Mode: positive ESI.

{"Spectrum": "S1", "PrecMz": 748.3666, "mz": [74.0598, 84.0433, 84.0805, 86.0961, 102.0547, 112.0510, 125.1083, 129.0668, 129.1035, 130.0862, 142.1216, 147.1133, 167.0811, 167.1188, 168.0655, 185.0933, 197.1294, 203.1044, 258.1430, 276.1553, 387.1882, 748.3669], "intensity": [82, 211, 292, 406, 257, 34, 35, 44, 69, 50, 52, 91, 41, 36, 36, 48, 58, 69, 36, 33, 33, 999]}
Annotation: By mass alone: 167.1188 C9H15N2O+, 147.1133 C6H15N2O2+, 102.0547 C4H8NO2+, 86.0961 C5H12N+, 84.0805 C5H10N+, 74.0598 C3H8NO+. Elutes at 5.3 min.

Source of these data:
Organism or sample type: Pseudomonas aeruginosa
Instrument: timsTOF Pro
Time: grown to OD600 about 2
Extract: methanol
Material: bacterial cell pellet
Method: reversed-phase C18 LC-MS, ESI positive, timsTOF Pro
Strain: isolate F2165
Medium: LB medium
Title: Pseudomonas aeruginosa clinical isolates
Tags: Pseudomonas aeruginosa
MassIVE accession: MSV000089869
